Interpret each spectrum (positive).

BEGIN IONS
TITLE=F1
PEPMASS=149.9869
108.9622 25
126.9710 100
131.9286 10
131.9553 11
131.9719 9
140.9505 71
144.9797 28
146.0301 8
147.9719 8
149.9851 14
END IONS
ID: Likely inorganic or metal-containing ion. RT = 887 s

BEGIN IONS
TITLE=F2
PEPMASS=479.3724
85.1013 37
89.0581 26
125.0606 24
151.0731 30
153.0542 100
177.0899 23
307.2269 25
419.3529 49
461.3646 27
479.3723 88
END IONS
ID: Ion formula C29H51O5+; adduct and structure open. This scan alone may not settle the call. RT = 711 s

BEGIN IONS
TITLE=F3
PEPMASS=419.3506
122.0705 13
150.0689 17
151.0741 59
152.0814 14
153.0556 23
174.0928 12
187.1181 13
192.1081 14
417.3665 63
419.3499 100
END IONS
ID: Fragments with one fitting formula: 152.0814 C7H10N3O+, 122.0705 C6H8N3+. No formula scored well. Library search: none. RT = 791 s

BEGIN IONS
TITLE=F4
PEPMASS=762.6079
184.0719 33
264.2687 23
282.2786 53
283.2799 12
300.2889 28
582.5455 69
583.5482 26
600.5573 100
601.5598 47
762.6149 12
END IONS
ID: Mass differences fit C6H10O5 to 600.5573, C6H12O6 to 582.5455. No formula scored well. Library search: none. RT = 761 s

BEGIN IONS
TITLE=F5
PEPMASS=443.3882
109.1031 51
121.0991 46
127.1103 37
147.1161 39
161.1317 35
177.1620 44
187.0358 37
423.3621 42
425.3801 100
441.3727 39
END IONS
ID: Fragments with one fitting formula: 161.1317 C12H17+, 147.1161 C11H15+. No formula scored well. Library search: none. RT = 691 s

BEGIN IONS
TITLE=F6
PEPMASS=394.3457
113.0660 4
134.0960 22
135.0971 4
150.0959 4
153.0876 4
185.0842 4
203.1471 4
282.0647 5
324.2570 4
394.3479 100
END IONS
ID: [M+H]+ of C28H43N, probably DODPA, CC(C)(C)CC(C)(C)c1ccc(Nc2ccc(C(C)(C)CC(C)(C)C)cc2)cc1. RT = 764 s

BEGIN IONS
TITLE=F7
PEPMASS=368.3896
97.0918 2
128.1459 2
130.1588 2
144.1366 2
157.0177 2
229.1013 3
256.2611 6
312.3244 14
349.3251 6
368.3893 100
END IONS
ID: Fragments with one fitting formula: 130.1588 C8H20N+. No formula scored well. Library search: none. RT = 777 s

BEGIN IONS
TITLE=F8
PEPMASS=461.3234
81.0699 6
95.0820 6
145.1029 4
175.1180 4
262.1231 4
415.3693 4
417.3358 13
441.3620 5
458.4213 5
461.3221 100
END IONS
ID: Fragments with one fitting formula: 81.0699 C6H9+. No formula scored well. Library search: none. RT = 702 s

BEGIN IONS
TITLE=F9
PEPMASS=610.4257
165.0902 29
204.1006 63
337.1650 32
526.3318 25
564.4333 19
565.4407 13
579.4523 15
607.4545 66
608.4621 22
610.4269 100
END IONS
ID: No formula scored well. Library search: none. RT = 814 s

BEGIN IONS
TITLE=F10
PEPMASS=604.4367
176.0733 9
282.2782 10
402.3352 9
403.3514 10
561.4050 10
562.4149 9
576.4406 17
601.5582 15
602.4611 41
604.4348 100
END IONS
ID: Mass differences fit CO to 576.4406. No formula scored well. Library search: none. RT = 864 s

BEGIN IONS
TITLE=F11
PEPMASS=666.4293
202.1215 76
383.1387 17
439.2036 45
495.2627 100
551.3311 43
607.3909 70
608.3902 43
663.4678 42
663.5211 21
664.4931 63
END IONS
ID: No formula scored well. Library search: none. RT = 821 s

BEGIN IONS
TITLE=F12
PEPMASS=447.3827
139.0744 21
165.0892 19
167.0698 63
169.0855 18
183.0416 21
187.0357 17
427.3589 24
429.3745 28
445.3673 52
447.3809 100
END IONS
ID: Best ion formula, uncertain: C29H51O3+. RT = 688 s

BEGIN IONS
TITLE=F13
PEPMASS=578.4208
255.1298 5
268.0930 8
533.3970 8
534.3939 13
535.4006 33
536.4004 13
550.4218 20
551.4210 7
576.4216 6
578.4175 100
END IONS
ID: Mass differences fit CH3NO to 533.3970. No formula scored well. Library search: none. RT = 775 s

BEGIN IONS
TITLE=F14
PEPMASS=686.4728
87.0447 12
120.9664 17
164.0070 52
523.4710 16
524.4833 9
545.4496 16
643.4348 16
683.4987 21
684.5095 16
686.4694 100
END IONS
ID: Likely the lipid PE 30:0 (C35H70NO8P, [M+Na]+). RT = 760 s

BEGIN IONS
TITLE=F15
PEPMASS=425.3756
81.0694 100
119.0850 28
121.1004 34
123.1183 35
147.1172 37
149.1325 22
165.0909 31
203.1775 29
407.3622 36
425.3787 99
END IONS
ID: Best ion formula, uncertain: C30H49O+. RT = 688 s

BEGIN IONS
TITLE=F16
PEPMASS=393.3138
81.0690 4 C6H9+
209.1317 2 C16H17+
224.1558 4 C17H20+•
253.1667 3
267.1732 3 C19H23O+
268.1814 28 C19H24O+•
269.1859 10
391.3078 2
391.3613 3
393.3146 100 C28H41O+ (precursor)
END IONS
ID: C28H41O+; most likely C28H40O as [M+H]+. No structure assigned. This scan alone may not settle the call. RT = 749 s.
Chance of each structure for C28H40O [M+H]+: Ergosta-4,6,8(14),22-tetraen-3-one, CC(C)C(C)C=CC(C)C1CCC2=C3C=CC4=CC(=O)CCC4(C)C3CCC21C (34%); C=c1ccc(O)cc1=CC=C1CCCC2(C)C1CCC2C(C)C=CC(C)C(C)C (3%); C=C1C(c2ccc3c(c2C)C=CC(C)(C)O3)=CC(C)(CCCCCC)CC1(C)C (3%); other (60%)

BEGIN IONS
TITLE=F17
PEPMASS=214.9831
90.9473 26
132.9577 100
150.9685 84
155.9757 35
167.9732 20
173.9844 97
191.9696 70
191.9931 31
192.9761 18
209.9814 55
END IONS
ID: Likely inorganic or metal-containing ion. RT = 899 s

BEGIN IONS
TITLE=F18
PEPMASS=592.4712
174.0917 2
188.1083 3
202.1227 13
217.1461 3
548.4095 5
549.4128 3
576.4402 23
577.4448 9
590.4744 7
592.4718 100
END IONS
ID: Tentative formulas, best first: C39H62NO3+, score 0.72. If C39H62NO3+: assigned ions: 576.4402 C38H58NO3+, 548.4095 C36H54NO3+, 202.1227 C13H16NO+, 174.0917 C11H12NO+. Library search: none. RT = 838 s

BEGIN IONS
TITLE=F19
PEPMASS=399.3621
83.0478 2
97.0644 10 C6H9O+
109.0647 12 C7H9O+
123.0830 2
185.1307 2
203.1366 2
205.1940 1 C15H25+
227.1767 1
381.3497 2 C28H45+
399.3621 100 C28H47O+ (precursor)
END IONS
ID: C28H47O+; most likely C28H46O as [M+H]+. No structure assigned. Class: Steroids and steroid derivatives. RT = 800 s.
Chance of each structure for C28H46O [M+H]+: CCC(C)CCCC(C)C1CCC2C3CCC4=CC(=O)CCC4(C)C3CCC12C (21%); campest-4-en-3-one, CC(C)C(C)CCC(C)C1CCC2C3CCC4=CC(=O)CCC4(C)C3CCC12C (13%); CCC(CCCC(C)C)C1CCC2C3CCC4=CC(=O)CCC4(C)C3CCC12C (4%); CC(C)CCCC(C)C1CCC2C3C(C)CC4=CC(=O)CCC4(C)C3CCC12C (4%); other (58%)

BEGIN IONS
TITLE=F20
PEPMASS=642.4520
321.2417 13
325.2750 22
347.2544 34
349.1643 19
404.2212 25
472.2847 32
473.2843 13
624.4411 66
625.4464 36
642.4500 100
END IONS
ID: Mass differences fit H2O to 624.4411. No formula scored well. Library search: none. RT = 722 s

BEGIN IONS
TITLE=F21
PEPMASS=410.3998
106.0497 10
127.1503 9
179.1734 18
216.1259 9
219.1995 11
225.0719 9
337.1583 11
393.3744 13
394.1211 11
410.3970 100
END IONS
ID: Best ion formula, uncertain: C26H52NO2+. This scan alone may not settle the call. RT = 719 s

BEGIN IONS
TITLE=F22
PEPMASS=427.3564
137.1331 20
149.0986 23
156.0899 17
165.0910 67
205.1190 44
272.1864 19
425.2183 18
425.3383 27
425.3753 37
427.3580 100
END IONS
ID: Ion formula C29H47O2+; adduct and structure open. Much of the strong signal is not assigned to this ion. RT = 745 s

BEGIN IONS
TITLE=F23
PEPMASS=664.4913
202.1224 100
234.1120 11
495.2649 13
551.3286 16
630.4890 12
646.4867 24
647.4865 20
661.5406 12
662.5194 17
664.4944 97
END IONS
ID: Tentative formulas, best first: C35H71NO8P+, score 0.24. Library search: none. RT = 841 s

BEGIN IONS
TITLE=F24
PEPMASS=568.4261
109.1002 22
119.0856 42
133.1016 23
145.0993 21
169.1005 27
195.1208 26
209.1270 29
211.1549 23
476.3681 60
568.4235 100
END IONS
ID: Fragments with one fitting formula: 169.1005 C13H13+, 119.0856 C9H11+, 109.1002 C8H13+. No formula scored well. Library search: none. RT = 720 s

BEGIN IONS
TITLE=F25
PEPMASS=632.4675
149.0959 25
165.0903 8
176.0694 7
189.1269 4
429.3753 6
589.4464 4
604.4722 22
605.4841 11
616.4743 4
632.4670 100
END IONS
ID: Mass differences fit CO to 604.4722. Fragments with one fitting formula: 149.0959 C10H13O+. No formula scored well. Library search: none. RT = 783 s

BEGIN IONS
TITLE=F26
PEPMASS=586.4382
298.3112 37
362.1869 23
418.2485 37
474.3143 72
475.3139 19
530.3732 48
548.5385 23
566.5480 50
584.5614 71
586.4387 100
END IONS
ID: Best ion formula, uncertain: C36H61NO3P+. This scan alone may not settle the call. RT = 830 s

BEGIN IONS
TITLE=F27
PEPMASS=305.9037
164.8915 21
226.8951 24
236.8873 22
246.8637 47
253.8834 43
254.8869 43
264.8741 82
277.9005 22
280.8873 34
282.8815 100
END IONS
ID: Likely inorganic or metal-containing ion. RT = 899 s

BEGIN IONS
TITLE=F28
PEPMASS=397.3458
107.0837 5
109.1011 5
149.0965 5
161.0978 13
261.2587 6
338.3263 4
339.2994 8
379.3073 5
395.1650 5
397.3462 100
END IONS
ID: Best ion formula, uncertain: C28H45O+. This scan alone may not settle the call. RT = 784 s

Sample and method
Sample origin: Mus musculus
Instrument: maXis
Sample metadata: health: autism spectrum disorder model
Dataset: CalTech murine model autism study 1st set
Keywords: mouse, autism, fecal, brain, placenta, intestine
